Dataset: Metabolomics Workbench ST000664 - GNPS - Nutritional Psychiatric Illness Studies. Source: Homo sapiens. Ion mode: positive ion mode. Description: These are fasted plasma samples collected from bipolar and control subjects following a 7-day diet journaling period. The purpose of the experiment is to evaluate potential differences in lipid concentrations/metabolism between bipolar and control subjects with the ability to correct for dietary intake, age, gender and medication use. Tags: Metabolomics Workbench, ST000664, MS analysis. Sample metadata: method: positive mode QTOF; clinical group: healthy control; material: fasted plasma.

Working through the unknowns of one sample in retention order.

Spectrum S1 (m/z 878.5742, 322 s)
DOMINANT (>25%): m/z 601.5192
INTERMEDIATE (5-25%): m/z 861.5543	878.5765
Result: Likely formula C45H81O13P ([M+NH4]+, ion C45H85NO13P+).
Fragment ions: 601.5192 C39H69O4+ | 861.5543 C45H82O13P+ loss of NH3 | 878.5765 C45H85NO13P+ (precursor)

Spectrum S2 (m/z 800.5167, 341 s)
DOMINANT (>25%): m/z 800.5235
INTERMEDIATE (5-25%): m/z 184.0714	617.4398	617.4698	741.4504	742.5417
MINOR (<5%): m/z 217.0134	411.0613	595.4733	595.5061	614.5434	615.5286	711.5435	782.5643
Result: A weak lead: PC 36:6, C44H76NO8P, [M+Na]+. This scan alone may not settle the call.
Fragment ions: 741.4504 C41H67NaO8P+ loss of C3H9N | 800.5235 C44H76NNaO8P+ (precursor)

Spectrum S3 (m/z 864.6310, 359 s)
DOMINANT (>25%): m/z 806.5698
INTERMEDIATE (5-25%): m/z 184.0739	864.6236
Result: The ion is C46H88NO13+. The selected precursor is its M+2 isotope peak.

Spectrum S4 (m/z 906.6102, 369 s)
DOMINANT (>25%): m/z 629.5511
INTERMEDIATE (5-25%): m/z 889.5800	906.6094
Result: Likely the lipid PI 38:3 (C47H85O13P, [M+NH4]+).
Fragment ions: 629.5511 C41H73O4+ | 889.5800 C47H86O13P+ loss of NH3 | 906.6094 C47H89NO13P+ (precursor)

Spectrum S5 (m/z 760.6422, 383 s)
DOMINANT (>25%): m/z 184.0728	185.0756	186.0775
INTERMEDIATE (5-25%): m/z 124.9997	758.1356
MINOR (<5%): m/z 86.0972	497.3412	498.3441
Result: [M+H]+ of SM 38:1;O2, C43H87N2O6P. The selected precursor is its M+1 isotope peak.

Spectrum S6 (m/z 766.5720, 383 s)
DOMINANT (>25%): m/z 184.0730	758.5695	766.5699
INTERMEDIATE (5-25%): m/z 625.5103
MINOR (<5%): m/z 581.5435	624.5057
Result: The ion is C44H81NO7P+.

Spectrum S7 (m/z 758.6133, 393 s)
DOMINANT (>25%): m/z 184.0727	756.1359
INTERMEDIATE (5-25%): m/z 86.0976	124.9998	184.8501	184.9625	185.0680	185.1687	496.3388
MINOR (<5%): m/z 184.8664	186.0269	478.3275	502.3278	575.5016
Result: Likely formula C42H81N2O6P ([M+NH4]+, ion C42H85N3O6P+).
Fragment ions: 124.9998 C2H6O4P+ | 185.0680 C4H14N2O4P+

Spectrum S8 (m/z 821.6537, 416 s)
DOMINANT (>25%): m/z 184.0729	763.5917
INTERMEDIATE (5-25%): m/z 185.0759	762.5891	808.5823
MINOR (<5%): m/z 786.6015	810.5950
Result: Likely the lipid SM 43:5;O2 (C48H89N2O6P, [M+H]+).
Fragment ions: 184.0729 C5H15NO4P+ | 762.5891 C46H83O6P+• | 763.5917 C45H82NO6P+•

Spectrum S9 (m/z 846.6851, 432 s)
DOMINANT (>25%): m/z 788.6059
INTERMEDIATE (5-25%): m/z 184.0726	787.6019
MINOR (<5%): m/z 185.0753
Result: Best ion formula, uncertain: C48H95NO8P+. The selected precursor is its M+2 isotope peak.

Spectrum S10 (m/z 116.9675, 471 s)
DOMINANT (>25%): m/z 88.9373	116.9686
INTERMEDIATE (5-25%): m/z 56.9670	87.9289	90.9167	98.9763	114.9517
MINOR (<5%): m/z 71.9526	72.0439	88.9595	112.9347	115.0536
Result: Likely inorganic or metal-containing ion.

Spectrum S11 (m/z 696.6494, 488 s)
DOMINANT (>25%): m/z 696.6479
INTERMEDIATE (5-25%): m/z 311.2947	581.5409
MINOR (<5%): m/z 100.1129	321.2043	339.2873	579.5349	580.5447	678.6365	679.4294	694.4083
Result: [M]+ of C43H86NO5; a weak lead is 2-hydroxyethyl-methyl-bis(2-octadecanoyloxyethyl)azanium, CCCCCCCCCCCCCCCCCC(=O)OCC[N+](C)(CCO)CCOC(=O)CCCCCCCCCCCCCCCCC or something close to it.
Fragment ions: 311.2947 C20H39O2+ | 579.5349 C37H71O4+ | 696.6479 C43H86NO5+ (precursor)
Possible structures (probability): 2-hydroxyethyl-methyl-bis(2-octadecanoyloxyethyl)azanium, CCCCCCCCCCCCCCCCCC(=O)OCC[N+](C)(CCO)CCOC(=O)CCCCCCCCCCCCCCCCC as [M]+, p=0.41 | CCCCCCCCCCCCCCCCCC(=O)OCCN(CCCO)CCOC(=O)CCCCCCCCCCCCCCCCC as [M+H]+, p=0.07 | other, p=0.52

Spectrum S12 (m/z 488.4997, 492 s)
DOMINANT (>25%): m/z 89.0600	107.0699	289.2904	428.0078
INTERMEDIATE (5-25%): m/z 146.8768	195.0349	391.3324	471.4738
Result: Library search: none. No confident formula. Losses from the precursor: NH3 to 471.4738. Small ions: 107.0699 C4H11O3+, 89.0600 C4H9O2+.

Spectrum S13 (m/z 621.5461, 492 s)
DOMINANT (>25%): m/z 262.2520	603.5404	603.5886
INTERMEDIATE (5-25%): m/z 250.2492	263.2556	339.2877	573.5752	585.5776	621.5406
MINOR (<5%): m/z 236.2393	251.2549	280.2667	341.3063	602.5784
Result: Best ion formula, uncertain: C39H73O5+. Some main peaks are unassigned, so the spectrum may be mixed.

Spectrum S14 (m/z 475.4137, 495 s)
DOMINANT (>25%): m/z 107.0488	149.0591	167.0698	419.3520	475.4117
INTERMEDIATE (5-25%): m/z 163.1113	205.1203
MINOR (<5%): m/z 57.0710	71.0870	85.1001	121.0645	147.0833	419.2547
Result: [M+H]+ of C31H54O3; a weak lead is octadecyl 3-(3-tert-butyl-4-hydroxyphenyl)propanoate, CCCCCCCCCCCCCCCCCCOC(=O)CCc1ccc(O)c(C(C)(C)C)c1 or something close to it.
Fragment ions: 107.0488 C7H7O+ | 121.0645 C8H9O+ | 149.0591 C9H9O2+ | 163.1113 C11H15O+ | 167.0698 C9H11O3+ | 419.3520 C27H47O3+ loss of C4H8 | 475.4117 C31H55O3+ (precursor)
Possible structures for C31H54O3 [M+H]+ (probability): octadecyl 3-(3-tert-butyl-4-hydroxyphenyl)propanoate, CCCCCCCCCCCCCCCCCCOC(=O)CCc1ccc(O)c(C(C)(C)C)c1, p=0.58 | tetradecyl 3-(3,5-ditert-butyl-4-hydroxyphenyl)propanoate, CCCCCCCCCCCCCCOC(=O)CCc1cc(C(C)(C)C)c(O)c(C(C)(C)C)c1, p=0.06 | octadecan-2-yl 3-(3-tert-butyl-4-hydroxyphenyl)propanoate, CCCCCCCCCCCCCCCCC(C)OC(=O)CCc1ccc(O)c(C(C)(C)C)c1, p=0.04 | octadecyl 3-(2-tert-butyl-4-hydroxyphenyl)propanoate, CCCCCCCCCCCCCCCCCCOC(=O)CCc1ccc(O)cc1C(C)(C)C, p=0.04 | other, p=0.28

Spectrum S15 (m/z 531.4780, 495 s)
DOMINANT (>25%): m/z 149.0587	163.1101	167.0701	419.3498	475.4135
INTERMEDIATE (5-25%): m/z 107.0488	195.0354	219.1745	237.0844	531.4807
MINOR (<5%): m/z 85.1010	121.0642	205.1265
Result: [M+H]+ of C35H62O3; probably Irganox 1076, CCCCCCCCCCCCCCCCCCOC(=O)CCc1cc(C(C)(C)C)c(O)c(C(C)(C)C)c1 or a near isomer. Likely class: Fatty Acyls.
Fragment ions: 107.0488 C7H7O+ | 167.0701 C9H11O3+ | 219.1745 C15H23O+ | 419.3498 C27H47O3+ | 475.4135 C31H55O3+ loss of C4H8 | 531.4807 C35H63O3+ (precursor)
Possible structures for C35H62O3 [M+H]+ (probability): Irganox 1076, CCCCCCCCCCCCCCCCCCOC(=O)CCc1cc(C(C)(C)C)c(O)c(C(C)(C)C)c1, p=0.77 | other, p=0.23
